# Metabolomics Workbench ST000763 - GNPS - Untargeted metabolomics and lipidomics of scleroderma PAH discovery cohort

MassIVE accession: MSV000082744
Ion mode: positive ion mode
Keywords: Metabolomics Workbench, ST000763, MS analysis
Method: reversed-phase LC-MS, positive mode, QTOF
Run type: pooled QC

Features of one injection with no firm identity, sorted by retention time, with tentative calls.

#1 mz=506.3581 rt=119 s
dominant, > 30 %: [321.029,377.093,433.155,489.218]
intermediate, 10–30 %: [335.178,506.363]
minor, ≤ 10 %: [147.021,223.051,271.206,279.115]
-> Ion formula probably C26H53NO6P+. Some main peaks are unassigned, so the spectrum may be mixed.

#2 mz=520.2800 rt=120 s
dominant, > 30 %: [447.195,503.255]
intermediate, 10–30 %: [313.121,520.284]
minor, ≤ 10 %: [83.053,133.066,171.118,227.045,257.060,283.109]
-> Losses from the precursor: NH3 to 503.255. Formula candidates: C30H38N3O5+ (83% of fragment height). Under C30H38N3O5+: assigned ions: 503.255 C30H35N2O5+, 447.195 C26H27N2O5+, 313.121 C17H17N2O4+, 283.109 C16H15N2O3+, 227.045 C12H7N2O3+, 171.118 C13H15+.

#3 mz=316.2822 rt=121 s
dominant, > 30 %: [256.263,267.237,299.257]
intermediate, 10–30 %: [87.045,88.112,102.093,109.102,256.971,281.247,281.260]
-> Ion formula probably C18H38NO3+. A better scan would help confirm this.
Annotated peaks: 299.257 C18H35O3+ | 281.247 C18H33O2+ | 256.263 C16H34NO+ | 109.102 C8H13+ | 102.093 C5H12NO+ | 88.112 C5H14N+ | 87.045 C4H7O2+
Ranked candidates for C18H37NO3 [M+H]+: 2-[dodecyl(2-hydroxyethyl)amino]ethyl acetate, CCCCCCCCCCCCN(CCO)CCOC(C)=O: 0.12 | something else: 0.88

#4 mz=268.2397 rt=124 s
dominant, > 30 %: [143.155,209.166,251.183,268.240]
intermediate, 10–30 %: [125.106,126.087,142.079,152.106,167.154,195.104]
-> Losses from the precursor: C3H9N to 209.166. Fragments with one fitting formula: 143.155 C8H19N2+.

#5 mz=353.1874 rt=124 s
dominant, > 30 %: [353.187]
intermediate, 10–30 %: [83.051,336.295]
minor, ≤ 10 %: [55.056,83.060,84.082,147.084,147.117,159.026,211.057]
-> Ion formula probably C21H25N2O3+. A better scan would help confirm this.

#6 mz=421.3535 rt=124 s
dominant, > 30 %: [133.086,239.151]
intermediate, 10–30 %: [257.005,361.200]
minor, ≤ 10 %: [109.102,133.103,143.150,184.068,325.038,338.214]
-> Ion C23H49O6+, likely [M+H]+ of C23H48O6; structure open. A better scan would help confirm this.
Annotated peaks: 239.151 C10H23O6+ | 109.102 C8H13+

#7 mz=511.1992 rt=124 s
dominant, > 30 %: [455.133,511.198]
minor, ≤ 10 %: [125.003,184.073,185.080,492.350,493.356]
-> Ion formula probably C23H38NaO7P2+. Another ion of the same compound would help confirm this.

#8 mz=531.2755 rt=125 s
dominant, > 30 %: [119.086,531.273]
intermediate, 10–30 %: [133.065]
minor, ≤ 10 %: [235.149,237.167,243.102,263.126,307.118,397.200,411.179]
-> Ion formula probably C33H39O6+. Another ion of the same compound would help confirm this.
Annotated peaks: 531.273 C33H39O6+ (precursor) | 411.179 C24H27O6+ | 397.200 C24H29O5+ | 307.118 C16H19O6+ | 235.149 C18H19+ | 133.065 C9H9O+ | 119.086 C9H11+

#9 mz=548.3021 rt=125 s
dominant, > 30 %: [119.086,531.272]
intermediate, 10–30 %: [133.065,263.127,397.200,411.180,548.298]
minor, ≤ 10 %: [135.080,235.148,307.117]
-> Ion C33H42NO6+, likely [M+NH4]+ of C33H38O6; structure open.
Annotated peaks: 548.298 C33H42NO6+ (precursor) | 411.180 C24H27O6+ | 397.200 C24H29O5+ | 307.117 C16H19O6+ | 263.127 C15H19O4+ | 133.065 C9H9O+ | 119.086 C9H11+

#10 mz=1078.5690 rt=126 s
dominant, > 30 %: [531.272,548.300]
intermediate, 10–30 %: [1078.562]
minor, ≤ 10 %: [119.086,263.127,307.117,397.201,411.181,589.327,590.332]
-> Ion formula probably C66H80NO12+. Another ion of the same compound would help confirm this. Some main peaks are unassigned, so the spectrum may be mixed.

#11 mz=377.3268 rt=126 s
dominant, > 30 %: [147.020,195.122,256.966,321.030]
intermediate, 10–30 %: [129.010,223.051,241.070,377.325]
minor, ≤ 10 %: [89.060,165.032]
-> Ion formula probably C21H45O5+.

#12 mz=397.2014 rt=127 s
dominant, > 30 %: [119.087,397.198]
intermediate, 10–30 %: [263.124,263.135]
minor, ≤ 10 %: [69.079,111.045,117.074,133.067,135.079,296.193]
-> Fragments with one fitting formula: 119.087 C9H11+, 111.045 C6H7O2+.

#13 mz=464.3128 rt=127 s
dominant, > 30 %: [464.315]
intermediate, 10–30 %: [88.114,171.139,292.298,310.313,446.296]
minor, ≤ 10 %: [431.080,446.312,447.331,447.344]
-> The ion is C23H47NO6P+. A better scan would help confirm this.

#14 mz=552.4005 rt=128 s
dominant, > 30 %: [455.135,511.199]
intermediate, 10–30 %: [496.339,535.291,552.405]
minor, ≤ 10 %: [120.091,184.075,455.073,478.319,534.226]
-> Ion formula probably C28H59NO7P+. Some main peaks are unassigned, so the spectrum may be mixed.

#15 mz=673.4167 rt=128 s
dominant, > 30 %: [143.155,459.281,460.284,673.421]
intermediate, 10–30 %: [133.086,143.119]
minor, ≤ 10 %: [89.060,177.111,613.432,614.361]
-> Fragments with one fitting formula: 143.155 C8H19N2+, 143.119 C7H15N2O+, 89.060 C4H9O2+.
